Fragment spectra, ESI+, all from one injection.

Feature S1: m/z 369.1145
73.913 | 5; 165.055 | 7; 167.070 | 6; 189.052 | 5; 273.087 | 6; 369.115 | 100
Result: Likely aucubin, OCC1=CC(O)C2C=COC(OC3OC(CO)C(O)C(O)C3O)C12 or a close isomer (C15H22O9, [M+Na]+). Likely class: Prenol lipids. Retention time: 1.4 min.
Structure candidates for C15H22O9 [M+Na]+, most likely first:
  aucubin, OCC1=CC(O)C2C=COC(OC3OC(CO)C(O)C(O)C3O)C12: 0.48
  none of these: 0.52
Annotated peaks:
  369.115 = precursor
  189.052 = C9H10NaO3+
  167.070 = C9H11O3+
  165.055 = C9H9O3+

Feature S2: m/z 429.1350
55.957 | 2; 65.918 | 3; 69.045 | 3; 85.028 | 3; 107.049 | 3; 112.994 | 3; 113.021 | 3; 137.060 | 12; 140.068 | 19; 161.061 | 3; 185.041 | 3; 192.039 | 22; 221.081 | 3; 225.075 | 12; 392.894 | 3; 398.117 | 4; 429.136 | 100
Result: Ion formula probably C17H26NaO11+. This ion alone may not settle the call. Retention time: 1.4 min.
Annotated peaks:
  429.136 = precursor
  398.117 = C16H23NaO10+•
  225.075 = C11H13O5+
  221.081 = C12H13O4+
  192.039 = C8H9NaO4+•
  185.041 = C6H10NaO5+
  113.021 = C3H6NaO3+
  107.049 = C7H7O+
  85.028 = C4H5O2+

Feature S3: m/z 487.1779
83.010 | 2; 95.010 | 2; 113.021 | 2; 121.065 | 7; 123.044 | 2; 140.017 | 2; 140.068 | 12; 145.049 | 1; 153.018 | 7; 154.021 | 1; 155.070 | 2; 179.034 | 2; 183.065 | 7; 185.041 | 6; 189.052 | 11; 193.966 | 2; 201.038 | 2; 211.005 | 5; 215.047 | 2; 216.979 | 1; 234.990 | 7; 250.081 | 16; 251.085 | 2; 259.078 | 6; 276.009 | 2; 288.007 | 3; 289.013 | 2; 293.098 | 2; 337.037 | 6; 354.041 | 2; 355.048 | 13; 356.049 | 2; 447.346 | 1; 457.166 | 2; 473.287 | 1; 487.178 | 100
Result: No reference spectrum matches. Formula: undetermined. Precursor loses CH2O to 457.166. Fragments with one fitting formula: 123.044 C7H7O2+. Retention time: 1.6 min.

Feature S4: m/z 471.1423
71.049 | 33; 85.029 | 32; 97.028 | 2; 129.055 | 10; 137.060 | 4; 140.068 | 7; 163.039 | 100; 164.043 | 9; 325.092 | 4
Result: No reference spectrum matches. Tentative formulas, best first: C20H27N2O9S+ (score 0.13, explains 87%). Fragments with one fitting formula: 129.055 C6H9O3+, 85.029 C4H5O2+, 71.049 C4H7O+. Retention time: 1.4 min.

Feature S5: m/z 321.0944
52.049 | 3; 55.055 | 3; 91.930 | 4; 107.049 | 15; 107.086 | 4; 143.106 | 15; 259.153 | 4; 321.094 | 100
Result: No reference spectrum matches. Tentative formulas, best first: C14H18NaO7+ (score 0.34, explains 67%); C9H22O10P+ (score 0.12, explains 67%). Fragments with one fitting formula: 107.086 C8H11+, 55.055 C4H7+. Retention time: 1.5 min.

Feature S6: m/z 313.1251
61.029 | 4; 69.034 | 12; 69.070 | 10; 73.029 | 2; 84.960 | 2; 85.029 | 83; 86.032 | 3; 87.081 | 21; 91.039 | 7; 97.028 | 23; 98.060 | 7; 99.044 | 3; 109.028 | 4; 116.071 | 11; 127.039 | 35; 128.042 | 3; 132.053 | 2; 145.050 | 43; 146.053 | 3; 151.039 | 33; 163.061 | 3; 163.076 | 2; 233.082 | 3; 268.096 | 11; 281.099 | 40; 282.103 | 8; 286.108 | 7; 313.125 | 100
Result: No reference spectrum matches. Formula: undetermined. Precursor loses CH4O to 281.099. Fragments with one fitting formula: 116.071 C5H10NO2+, 98.060 C5H8NO+, 91.039 C3H7O3+, 85.029 C4H5O2+, 69.070 C5H9+, 69.034 C4H5O+. Retention time: 1.5 min.

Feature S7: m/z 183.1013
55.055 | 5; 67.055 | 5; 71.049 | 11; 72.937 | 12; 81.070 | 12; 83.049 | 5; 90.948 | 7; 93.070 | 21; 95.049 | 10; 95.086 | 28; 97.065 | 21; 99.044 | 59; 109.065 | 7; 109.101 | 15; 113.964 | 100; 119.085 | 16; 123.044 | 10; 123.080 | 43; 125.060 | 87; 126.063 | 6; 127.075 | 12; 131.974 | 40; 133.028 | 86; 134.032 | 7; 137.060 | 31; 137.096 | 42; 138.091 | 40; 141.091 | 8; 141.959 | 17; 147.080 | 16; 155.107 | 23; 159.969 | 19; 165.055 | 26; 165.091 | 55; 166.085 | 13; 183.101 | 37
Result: C10H15O3+; most likely C10H14O3 as [M+H]+. No structure assigned. Retention time: 1.4 min.
Annotated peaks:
  183.101 = precursor
  165.091 = C10H13O2+ (loss of H2O)
  155.107 = C9H15O2+ (loss of CO)
  147.080 = C10H11O+ (loss of 2 H2O)
  141.091 = C8H13O2+ (loss of C2H2O)
  137.096 = C9H13O+ (loss of CH2O2)
  127.075 = C7H11O2+ (loss of C3H4O)
  125.060 = C7H9O2+ (loss of C3H6O)
  123.080 = C8H11O+ (loss of C2H4O2)
  123.044 = C7H7O2+ (loss of C3H8O)
  119.085 = C9H11+ (loss of CH2O2 + H2O)
  109.101 = C8H13+ (loss of C2H2O3)
  109.065 = C7H9O+ (loss of C3H6O2)
  99.044 = C5H7O2+ (loss of C5H8O)
  97.065 = C6H9O+ (loss of C4H6O2)
  95.086 = C7H11+ (loss of C3H4O3)
  95.049 = C6H7O+ (loss of C4H8O2)
  93.070 = C7H9+ (loss of C3H6O3)
  83.049 = C5H7O+
  81.070 = C6H9+
  71.049 = C4H7O+
  67.055 = C5H7+
  55.055 = C4H7+

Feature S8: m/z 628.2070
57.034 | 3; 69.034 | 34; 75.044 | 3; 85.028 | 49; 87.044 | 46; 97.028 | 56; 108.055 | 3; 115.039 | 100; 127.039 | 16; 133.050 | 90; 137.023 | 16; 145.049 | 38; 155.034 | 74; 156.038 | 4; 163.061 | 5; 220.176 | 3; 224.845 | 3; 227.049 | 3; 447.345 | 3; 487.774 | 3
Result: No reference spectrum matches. Formula: undetermined. Fragments with one fitting formula: 115.039 C5H7O3+, 87.044 C4H7O2+, 85.028 C4H5O2+, 69.034 C4H5O+. Retention time: 1.5 min.

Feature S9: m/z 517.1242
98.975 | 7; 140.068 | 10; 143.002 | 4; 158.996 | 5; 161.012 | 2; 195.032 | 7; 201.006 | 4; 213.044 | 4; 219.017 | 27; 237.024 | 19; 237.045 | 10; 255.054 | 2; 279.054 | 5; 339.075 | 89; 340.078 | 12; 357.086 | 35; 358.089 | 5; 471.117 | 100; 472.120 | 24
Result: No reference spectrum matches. Tentative formulas, best first: C22H26N2NaO9S+ (score 0.45, explains 93%). Precursor loses CH2O2 to 471.117. Retention time: 1.6 min.

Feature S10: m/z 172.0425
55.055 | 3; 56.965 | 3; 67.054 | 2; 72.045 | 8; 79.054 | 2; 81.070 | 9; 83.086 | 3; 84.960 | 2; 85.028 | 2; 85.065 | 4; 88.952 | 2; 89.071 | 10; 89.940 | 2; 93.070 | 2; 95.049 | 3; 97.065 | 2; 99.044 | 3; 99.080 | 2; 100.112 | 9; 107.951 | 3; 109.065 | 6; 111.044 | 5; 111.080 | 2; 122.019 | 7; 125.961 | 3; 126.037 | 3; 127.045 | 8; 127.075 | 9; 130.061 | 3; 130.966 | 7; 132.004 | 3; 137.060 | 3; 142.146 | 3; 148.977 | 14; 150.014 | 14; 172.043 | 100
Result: Ion formula probably C7H10NO2S+. This spectrum alone may not be enough to confirm it. Retention time: 1.4 min.

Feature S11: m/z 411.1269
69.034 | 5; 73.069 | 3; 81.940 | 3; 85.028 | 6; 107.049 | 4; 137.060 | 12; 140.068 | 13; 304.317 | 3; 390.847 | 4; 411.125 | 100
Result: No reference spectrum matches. Formula: undetermined. Fragments with one fitting formula: 85.028 C4H5O2+, 69.034 C4H5O+. Retention time: 1.5 min.

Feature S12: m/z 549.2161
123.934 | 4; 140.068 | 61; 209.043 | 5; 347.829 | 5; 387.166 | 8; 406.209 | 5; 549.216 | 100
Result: Ion formula probably C23H34N4NaO10+. This ion alone may not settle the call. Retention time: 1.5 min.
Annotated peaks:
  549.216 = precursor
  140.068 = C5H11NNaO2+

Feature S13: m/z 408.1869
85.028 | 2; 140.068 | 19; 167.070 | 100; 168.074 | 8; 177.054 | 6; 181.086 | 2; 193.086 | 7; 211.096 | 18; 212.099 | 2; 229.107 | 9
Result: [M+NH4]+ of C17H26O10; a weak lead is COc1cc(CC(O)CO)cc(OC)c1OC1OC(CO)C(O)C(O)C1O or something close to it. Retention time: 1.5 min.
Structure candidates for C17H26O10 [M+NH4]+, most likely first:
  COc1cc(CC(O)CO)cc(OC)c1OC1OC(CO)C(O)C(O)C1O: 0.51
  Todatriol glucoside, COc1cc(CC(O)COC2OC(CO)C(O)C(O)C2O)cc(O)c1OC: 0.10
  COc1cc(CC(O)COC2OC(CO)C(O)C(O)C2O)cc(OC)c1O: 0.06
  none of these: 0.33
Annotated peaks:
  229.107 = C11H17O5+
  211.096 = C11H15O4+
  193.086 = C11H13O3+
  177.054 = C10H9O3+
  167.070 = C9H11O3+

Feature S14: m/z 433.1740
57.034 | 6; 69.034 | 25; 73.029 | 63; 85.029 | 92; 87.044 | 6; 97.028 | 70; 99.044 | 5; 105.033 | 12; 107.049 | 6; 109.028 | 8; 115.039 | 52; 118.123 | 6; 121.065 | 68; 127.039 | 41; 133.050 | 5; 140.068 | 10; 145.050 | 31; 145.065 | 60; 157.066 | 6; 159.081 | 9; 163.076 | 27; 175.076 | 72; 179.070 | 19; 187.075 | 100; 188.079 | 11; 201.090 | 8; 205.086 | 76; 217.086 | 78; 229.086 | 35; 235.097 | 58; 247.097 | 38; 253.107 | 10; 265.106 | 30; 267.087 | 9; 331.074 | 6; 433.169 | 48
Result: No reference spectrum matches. Tentative formulas, best first: C16H35O9P2+ (score 0.25, explains 100%). Fragments with one fitting formula: 118.123 C6H16NO+, 115.039 C5H7O3+, 99.044 C5H7O2+, 87.044 C4H7O2+, 85.029 C4H5O2+, 73.029 C3H5O2+, 69.034 C4H5O+, 57.034 C3H5O+. Retention time: 1.6 min.

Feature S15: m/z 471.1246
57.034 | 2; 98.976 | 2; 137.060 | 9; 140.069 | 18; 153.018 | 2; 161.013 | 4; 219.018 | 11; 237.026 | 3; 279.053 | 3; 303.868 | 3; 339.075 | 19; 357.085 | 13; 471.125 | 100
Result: Ion formula probably C22H24NaO10+. A better scan would help confirm this. Retention time: 1.6 min.

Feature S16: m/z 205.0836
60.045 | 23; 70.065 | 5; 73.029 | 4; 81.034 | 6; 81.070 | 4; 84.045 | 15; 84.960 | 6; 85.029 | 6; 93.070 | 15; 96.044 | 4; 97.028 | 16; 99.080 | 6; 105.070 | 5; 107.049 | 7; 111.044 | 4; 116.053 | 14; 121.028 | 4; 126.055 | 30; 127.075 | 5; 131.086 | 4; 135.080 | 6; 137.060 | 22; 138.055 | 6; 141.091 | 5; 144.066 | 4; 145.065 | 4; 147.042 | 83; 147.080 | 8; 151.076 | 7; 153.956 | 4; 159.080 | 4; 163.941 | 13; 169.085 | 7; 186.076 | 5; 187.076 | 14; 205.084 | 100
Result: Ion formula probably C10H14NaO3+. Retention time: 1.4 min.
Annotated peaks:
  205.084 = precursor
  169.085 = C9H13O3+ (loss of CHNa)
  151.076 = C9H11O2+ (loss of CH3NaO)
  147.080 = C10H11O+ (loss of H3NaO2)
  147.042 = C7H8NaO2+ (loss of C3H6O)
  145.065 = C10H9O+ (loss of H5NaO2)
  141.091 = C8H13O2+ (loss of C2HNaO)
  135.080 = C9H11O+ (loss of CH3NaO2)
  131.086 = C10H11+ (loss of H3NaO3)
  127.075 = C7H11O2+ (loss of C3H3NaO)
  121.028 = C7H5O2+ (loss of C3H9NaO)
  111.044 = C6H7O2+ (loss of C4H7NaO)
  107.049 = C7H7O+ (loss of C3H7NaO2)
  105.070 = C8H9+
  99.080 = C6H11O+
  97.028 = C5H5O2+
  93.070 = C7H9+
  85.029 = C4H5O2+
  81.070 = C6H9+
  81.034 = C5H5O+
  73.029 = C3H5O2+

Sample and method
Organism: Mus musculus
Mass spectrometer: Q Exactive
Study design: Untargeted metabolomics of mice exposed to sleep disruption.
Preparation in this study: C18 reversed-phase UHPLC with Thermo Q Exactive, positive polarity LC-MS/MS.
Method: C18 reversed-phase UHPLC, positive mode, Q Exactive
Treatment: sleep disruption (group not specified)
Strain: C57BL/6N
Dataset: ONR MouseStudy
Tags: Sleep disruption
Repository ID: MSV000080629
